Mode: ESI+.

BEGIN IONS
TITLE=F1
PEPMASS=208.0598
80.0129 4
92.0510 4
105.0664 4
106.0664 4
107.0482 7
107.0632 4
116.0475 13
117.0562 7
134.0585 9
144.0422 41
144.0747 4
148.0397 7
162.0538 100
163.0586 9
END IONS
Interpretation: Composition C10H10NO4+; not identified further. A better scan would help confirm this. (p = 0.91). Elutes at 108 s.
Peak formulas, by exact mass: 162.0538 C9H8NO2+ loss of CH2O2; 134.0585 C8H8NO+ loss of C2H2O3; 107.0482 C7H7O+; 80.0129 C4H2NO+

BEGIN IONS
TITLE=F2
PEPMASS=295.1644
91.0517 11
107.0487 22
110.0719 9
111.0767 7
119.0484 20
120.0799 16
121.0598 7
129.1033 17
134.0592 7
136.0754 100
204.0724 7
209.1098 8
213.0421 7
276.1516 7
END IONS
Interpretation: C15H23N2O4+; most likely C15H22N2O4 as [M+H]+. No structure assigned. Likely class: Carboxylic acids and derivatives. (p = 0.81). Elutes at 121 s.
Peak formulas, by exact mass: 136.0754 C8H10NO+; 134.0592 C8H8NO+; 121.0598 C3H9N2O3+; 120.0799 C8H10N+; 119.0484 C8H7O+; 107.0487 C7H7O+

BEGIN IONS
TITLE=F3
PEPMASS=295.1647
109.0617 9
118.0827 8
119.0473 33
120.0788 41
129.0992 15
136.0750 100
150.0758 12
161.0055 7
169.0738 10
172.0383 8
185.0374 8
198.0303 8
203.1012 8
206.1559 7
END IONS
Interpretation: C15H23N2O4+; most likely C15H22N2O4 as [M+H]+. No structure assigned. A better scan would help confirm this. (p = 0.85). Elutes at 122 s.
Peak formulas, by exact mass: 203.1012 C8H15N2O4+ loss of C7H8; 150.0758 C5H12NO4+; 136.0750 C8H10NO+

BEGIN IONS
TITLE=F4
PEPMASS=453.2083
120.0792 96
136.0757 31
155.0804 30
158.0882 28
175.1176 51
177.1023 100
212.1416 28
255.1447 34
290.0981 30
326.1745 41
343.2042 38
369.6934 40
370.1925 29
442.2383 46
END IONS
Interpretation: Small ions: 136.0757 C8H10NO+. Elutes at 123 s.

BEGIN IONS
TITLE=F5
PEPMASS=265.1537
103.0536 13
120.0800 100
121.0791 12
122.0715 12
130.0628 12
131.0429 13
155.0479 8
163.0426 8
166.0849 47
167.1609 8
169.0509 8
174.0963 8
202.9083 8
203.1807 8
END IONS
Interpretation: C14H21N2O3+; most likely C14H20N2O3 as [M+H]+. No structure assigned. Likely class: Carboxylic acids and derivatives. (p = 0.80). Elutes at 129 s.
Peak formulas, by exact mass: 166.0849 C9H12NO2+ loss of C5H9NO; 155.0479 C11H7O+; 122.0715 C8H10O+•; 120.0800 C8H10N+; 103.0536 C8H7+
Ranked candidates: 2-(5-aminopentanoylamino)-3-phenylpropanoic acid, NCCCCC(=O)NC(Cc1ccccc1)C(=O)O as [M+H]+: 9%; 2-(butan-2-ylcarbamoylamino)-3-phenylpropanoic acid, CCC(C)NC(=O)NC(Cc1ccccc1)C(=O)O as [M+H]+: 4%; 2-(pent-4-enoylamino)-3-phenylpropanoic acid, C=CCCC(=O)NC(Cc1ccccc1)C(=O)O as [M+NH4]+: 4%; not listed: 83%

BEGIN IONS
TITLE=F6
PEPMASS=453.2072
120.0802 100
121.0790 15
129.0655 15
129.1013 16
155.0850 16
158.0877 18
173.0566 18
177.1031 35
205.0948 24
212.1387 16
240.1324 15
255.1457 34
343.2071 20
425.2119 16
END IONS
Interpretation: Mass differences fit CO to 425.2119. Small ions: 155.0850 C12H11+, 120.0802 C8H10N+. Elutes at 135 s.

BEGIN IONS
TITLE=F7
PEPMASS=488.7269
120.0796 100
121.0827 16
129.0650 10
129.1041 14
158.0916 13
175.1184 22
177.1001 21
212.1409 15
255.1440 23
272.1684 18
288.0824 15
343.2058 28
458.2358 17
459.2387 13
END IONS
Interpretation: Small ions: 129.0650 C5H9N2O2+, 120.0796 C8H10N+. Elutes at 148 s.

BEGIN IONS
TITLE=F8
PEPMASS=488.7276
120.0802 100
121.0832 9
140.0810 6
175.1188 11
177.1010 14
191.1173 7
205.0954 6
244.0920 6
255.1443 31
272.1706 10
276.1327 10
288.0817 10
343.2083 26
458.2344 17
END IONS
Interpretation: Small ions: 120.0802 C8H10N+. Elutes at 153 s.

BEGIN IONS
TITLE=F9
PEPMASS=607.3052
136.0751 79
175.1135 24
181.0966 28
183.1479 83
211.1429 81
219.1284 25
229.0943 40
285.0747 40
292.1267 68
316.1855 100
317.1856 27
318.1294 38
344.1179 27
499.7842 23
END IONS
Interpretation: C28H43N6O9+; most likely C28H42N6O9 as [M+H]+. No structure assigned. A better scan would help confirm this. (p = 0.92). Elutes at 156 s.
Peak formulas, by exact mass: 344.1179 C12H18N5O7+; 317.1856 C18H25N2O3+; 316.1855 C14H26N3O5+; 292.1267 C14H18N3O4+; 211.1429 C11H19N2O2+; 183.1479 C10H19N2O+; 181.0966 C9H13N2O2+; 136.0751 C8H10NO+
Ranked candidates for C28H42N6O9 [M+H]+: CC(C)CC(NC(=O)C1CCCN1C(=O)C(CCC(N)=O)NC(=O)C(N)Cc1ccc(O)cc1)C(=O)NC(CO)C(=O)O (in silico): 7%; CCC(C)C(NC(=O)C1CCCN1C(=O)C(CCC(N)=O)NC(=O)C(N)Cc1ccc(O)cc1)C(=O)NC(CO)C(=O)O (in silico): 4%; not listed: 89%

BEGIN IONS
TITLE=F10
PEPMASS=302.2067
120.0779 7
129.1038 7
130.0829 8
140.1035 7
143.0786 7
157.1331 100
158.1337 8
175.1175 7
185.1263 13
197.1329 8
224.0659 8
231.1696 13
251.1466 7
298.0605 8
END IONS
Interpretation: Best ion formula, uncertain: C14H28N3O4+. (p = 0.52). Elutes at 157 s.
Peak formulas, by exact mass: 231.1696 C11H23N2O3+ loss of C3H5NO; 185.1263 C9H17N2O2+; 157.1331 C8H17N2O+
Ranked candidates for C14H27N3O4 [M+H]+: Ala-Ile-Val, CCC(C)C(NC(=O)C(C)N)C(=O)NC(C(=O)O)C(C)C: 15%; Ala-Leu-Val, CC(C)CC(NC(=O)C(C)N)C(=O)NC(C(=O)O)C(C)C: 7%; Val-Ala-Ile, CCC(C)C(NC(=O)C(C)NC(=O)C(N)C(C)C)C(=O)O: 3%; not listed: 75%

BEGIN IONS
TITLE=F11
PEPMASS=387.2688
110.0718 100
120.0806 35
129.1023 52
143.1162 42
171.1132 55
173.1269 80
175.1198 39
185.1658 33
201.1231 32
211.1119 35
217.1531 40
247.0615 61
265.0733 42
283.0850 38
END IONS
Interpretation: Small ions: 120.0806 C8H10N+. Elutes at 163 s.

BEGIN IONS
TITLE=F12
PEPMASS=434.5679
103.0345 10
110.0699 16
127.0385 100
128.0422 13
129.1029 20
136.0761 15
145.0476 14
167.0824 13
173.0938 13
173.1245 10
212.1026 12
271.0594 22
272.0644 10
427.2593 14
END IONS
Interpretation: Unknown. Elutes at 165 s.

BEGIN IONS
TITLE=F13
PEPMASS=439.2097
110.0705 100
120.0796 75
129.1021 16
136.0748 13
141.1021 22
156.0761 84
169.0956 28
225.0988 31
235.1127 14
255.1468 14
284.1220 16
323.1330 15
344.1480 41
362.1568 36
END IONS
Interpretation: Small ions: 141.1021 C7H13N2O+, 120.0796 C8H10N+. Elutes at 166 s.

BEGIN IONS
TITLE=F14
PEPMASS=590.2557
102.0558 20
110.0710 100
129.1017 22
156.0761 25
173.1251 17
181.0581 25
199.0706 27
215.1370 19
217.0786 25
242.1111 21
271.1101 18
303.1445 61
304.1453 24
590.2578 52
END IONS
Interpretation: C26H36N7O9+; most likely C26H35N7O9 as [M+H]+. No structure assigned. Likely class: Polypeptides. A better scan would help confirm this. (p = 0.90). Elutes at 166 s.
Peak formulas, by exact mass: 590.2578 C26H36N7O9+ precursor; 303.1445 C15H19N4O3+; 271.1101 C20H15O+; 217.0786 C6H11N5O4+•; 215.1370 C10H19N2O3+; 156.0761 C6H10N3O2+; 110.0710 C5H8N3+
Ranked candidates for C26H35N7O9 [M+H]+: CC(NC(=O)C(CO)NC(=O)C(N)CCC(=O)O)C(=O)NC(Cc1cnc[nH]1)C(=O)NC(Cc1ccccc1)C(=O)O (in silico): 19%; not listed: 81%

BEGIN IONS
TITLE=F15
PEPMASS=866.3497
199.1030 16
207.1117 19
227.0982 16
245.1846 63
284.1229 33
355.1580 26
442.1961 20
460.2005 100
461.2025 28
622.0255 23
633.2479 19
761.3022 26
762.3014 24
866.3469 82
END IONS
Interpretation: Best ion formula, uncertain: C36H52N9O16+. (p = 0.65). Elutes at 171 s.
Peak formulas, by exact mass: 866.3469 C36H52N9O16+ precursor; 762.3014 C32H44N9O13+; 245.1846 C12H25N2O3+; 207.1117 C11H15N2O2+

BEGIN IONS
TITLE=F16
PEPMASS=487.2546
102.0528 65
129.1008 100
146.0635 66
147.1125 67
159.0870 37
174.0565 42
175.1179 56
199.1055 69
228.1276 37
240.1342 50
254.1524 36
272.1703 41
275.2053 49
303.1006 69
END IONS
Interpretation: Unassigned. Elutes at 171 s.

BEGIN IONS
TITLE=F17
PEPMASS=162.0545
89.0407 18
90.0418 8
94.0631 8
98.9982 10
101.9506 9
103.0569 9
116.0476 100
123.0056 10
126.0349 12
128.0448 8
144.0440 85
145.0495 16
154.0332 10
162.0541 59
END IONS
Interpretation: Composition C9H8NO2+; not identified further. A better scan would help confirm this. Elutes at 173 s.

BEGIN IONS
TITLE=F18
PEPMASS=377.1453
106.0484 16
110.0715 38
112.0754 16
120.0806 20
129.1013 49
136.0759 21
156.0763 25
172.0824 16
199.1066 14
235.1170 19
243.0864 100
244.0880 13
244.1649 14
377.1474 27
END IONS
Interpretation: [M+H]+ of C17H20N4O6; best candidate, uncertain: Riboflavin, Cc1cc2nc3c(=O)[nH]c(=O)nc-3n(CC(O)C(O)C(O)CO)c2cc1C. Likely class: Pteridines and derivatives. (p = 0.58). Elutes at 175 s.
Peak formulas, by exact mass: 377.1474 C17H21N4O6+ precursor; 199.1066 C9H15N2O3+; 156.0763 C6H10N3O2+; 136.0759 C8H10NO+; 120.0806 C8H10N+; 112.0754 C6H10NO+; 110.0715 C5H8N3+
Ranked candidates for C17H20N4O6 [M+H]+: Riboflavin, Cc1cc2nc3c(=O)[nH]c(=O)nc-3n(CC(O)C(O)C(O)CO)c2cc1C: 58%; Cc1ccc2c(nc3c(=O)[nH]c(=O)nc-3n2CC(O)C(O)C(O)CO)c1C: 12%; Cc1ccc2nc3c(=O)[nH]c(=O)nc-3n(CC(O)C(O)C(O)CO)c2c1C: 3%; not listed: 27%

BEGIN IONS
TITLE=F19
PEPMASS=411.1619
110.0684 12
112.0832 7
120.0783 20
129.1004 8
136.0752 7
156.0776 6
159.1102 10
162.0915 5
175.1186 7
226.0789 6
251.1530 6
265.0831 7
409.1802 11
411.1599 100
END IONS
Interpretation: Unknown. Elutes at 176 s.

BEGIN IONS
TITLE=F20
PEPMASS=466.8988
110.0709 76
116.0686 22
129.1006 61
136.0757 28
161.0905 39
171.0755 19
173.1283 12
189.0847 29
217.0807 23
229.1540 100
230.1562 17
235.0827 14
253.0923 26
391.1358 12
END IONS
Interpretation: Small ions: 161.0905 C6H13N2O3+, 136.0757 C8H10NO+. Elutes at 177 s.

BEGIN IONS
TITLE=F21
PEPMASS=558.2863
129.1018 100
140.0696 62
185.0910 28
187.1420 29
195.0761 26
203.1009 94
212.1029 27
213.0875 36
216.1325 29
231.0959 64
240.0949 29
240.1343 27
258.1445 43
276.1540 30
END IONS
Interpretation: Not annotated. Elutes at 180 s.

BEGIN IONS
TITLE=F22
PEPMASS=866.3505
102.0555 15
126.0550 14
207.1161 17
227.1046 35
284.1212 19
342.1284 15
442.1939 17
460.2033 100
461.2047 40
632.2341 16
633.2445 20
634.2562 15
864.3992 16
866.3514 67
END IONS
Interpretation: Small ions: 126.0550 C6H8NO2+, 102.0555 C4H8NO2+. Elutes at 183 s.

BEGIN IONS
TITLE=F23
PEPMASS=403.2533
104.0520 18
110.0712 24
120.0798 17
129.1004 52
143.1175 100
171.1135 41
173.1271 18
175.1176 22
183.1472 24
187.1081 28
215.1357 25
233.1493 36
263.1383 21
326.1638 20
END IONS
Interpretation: C18H35N4O6+; most likely C18H34N4O6 as [M+H]+. No structure assigned. A better scan would help confirm this. (p = 0.83). Elutes at 184 s.
Peak formulas, by exact mass: 233.1493 C10H21N2O4+; 183.1472 C10H19N2O+; 175.1176 C6H15N4O2+; 173.1271 C8H17N2O2+; 143.1175 C7H15N2O+; 120.0798 C8H10N+; 110.0712 C5H8N3+

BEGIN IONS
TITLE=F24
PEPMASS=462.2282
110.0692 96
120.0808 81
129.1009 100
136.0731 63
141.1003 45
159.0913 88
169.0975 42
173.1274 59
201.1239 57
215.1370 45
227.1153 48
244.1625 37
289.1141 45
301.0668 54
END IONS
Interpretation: Small ions: 120.0808 C8H10N+. Elutes at 186 s.

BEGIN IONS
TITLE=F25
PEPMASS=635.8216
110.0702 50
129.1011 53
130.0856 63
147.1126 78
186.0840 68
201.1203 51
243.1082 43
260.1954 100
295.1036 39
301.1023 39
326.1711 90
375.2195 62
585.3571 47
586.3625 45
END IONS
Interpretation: Small ions: 110.0702 C5H8N3+. Elutes at 187 s.

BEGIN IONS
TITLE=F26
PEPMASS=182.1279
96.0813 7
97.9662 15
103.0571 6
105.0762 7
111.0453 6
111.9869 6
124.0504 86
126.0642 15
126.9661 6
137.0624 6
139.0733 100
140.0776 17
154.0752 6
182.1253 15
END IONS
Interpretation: Best ion formula, uncertain: C9H16N3O+. The call may need more than this one scan. (p = 0.79). Elutes at 187 s.
Peak formulas, by exact mass: 139.0733 C6H9N3O+•; 124.0504 C5H6N3O+ loss of C4H10; 96.0813 C6H10N+ loss of C3H6N2O

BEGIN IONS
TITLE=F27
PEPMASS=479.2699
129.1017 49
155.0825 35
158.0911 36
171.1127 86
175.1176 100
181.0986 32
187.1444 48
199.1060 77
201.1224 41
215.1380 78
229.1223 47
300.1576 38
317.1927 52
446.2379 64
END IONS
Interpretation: Small ions: 158.0911 C6H12N3O2+. Elutes at 191 s.

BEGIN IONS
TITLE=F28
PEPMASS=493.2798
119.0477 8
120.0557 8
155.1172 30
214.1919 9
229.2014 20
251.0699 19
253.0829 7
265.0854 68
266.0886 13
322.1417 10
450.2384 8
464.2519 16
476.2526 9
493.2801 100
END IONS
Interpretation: [M+H]+ of C28H36N4O4; a weak lead is O=C1C2c3cc(ccc3OC2c2ccc(O)cc2)C2CC(O)=NCCCN1CCCCNCCCN2 or something close to it. (p = 0.51). Elutes at 193 s.
Peak formulas, by exact mass: 493.2801 C28H37N4O4+ precursor; 476.2526 C28H34N3O4+ loss of NH3; 464.2519 C27H34N3O4+ loss of CH3N; 450.2384 C26H32N3O4+ loss of C2H5N; 322.1417 C20H20NO3+; 265.0854 C17H13O3+; 253.0829 C14H11N3O2+•; 251.0699 C16H11O3+; 229.2014 C11H25N4O+; 155.1172 C8H15N2O+; 120.0557 C6H6N3+; 119.0477 C8H7O+
Ranked candidates for C28H36N4O4 [M+H]+: O=C1C2c3cc(ccc3OC2c2ccc(O)cc2)C2CC(O)=NCCCN1CCCCNCCCN2: 35%; O=C1CC2NCCCNCCCCN(CCCN1)C(=O)C=Cc1ccc(O)c(c1)Oc1ccc2cc1: 12%; O=C1CC2NCCCNCCCCN(CCCN1)C(=O)C1c3c(cccc32)OC1c1ccc(O)cc1: 11%; O=C1CC2NCCCCNCCCN(CCCN1)C(=O)C1c3cc2ccc3OC1c1ccc(O)cc1: 6%; not listed: 36%

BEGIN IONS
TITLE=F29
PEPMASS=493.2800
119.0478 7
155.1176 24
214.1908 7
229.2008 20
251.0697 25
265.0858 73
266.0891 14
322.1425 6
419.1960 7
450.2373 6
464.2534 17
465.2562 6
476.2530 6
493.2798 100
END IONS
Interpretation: [M+H]+ of C28H36N4O4; a weak lead is O=C1C2c3cc(ccc3OC2c2ccc(O)cc2)C2CC(O)=NCCCN1CCCCNCCCN2 or something close to it. (p = 0.51). Elutes at 195 s.
Peak formulas, by exact mass: 493.2798 C28H37N4O4+ precursor; 476.2530 C28H34N3O4+ loss of NH3; 464.2534 C27H34N3O4+ loss of CH3N; 450.2373 C26H32N3O4+ loss of C2H5N; 419.1960 C25H27N2O4+ loss of C3H10N2; 322.1425 C20H20NO3+; 265.0858 C17H13O3+; 251.0697 C16H11O3+; 229.2008 C11H25N4O+; 214.1908 C11H24N3O+; 155.1176 C8H15N2O+; 119.0478 C8H7O+
Ranked candidates for C28H36N4O4 [M+H]+: O=C1C2c3cc(ccc3OC2c2ccc(O)cc2)C2CC(O)=NCCCN1CCCCNCCCN2: 35%; O=C1CC2NCCCNCCCCN(CCCN1)C(=O)C=Cc1ccc(O)c(c1)Oc1ccc2cc1: 12%; O=C1CC2NCCCNCCCCN(CCCN1)C(=O)C1c3c(cccc32)OC1c1ccc(O)cc1: 11%; O=C1CC2NCCCCNCCCN(CCCN1)C(=O)C1c3cc2ccc3OC1c1ccc(O)cc1: 6%; not listed: 36%

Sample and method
Mass spectrometer: maXis
Preparation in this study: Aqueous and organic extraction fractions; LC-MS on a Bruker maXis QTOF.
Run type: pooled QC
Project: Mouse dataset
Accession: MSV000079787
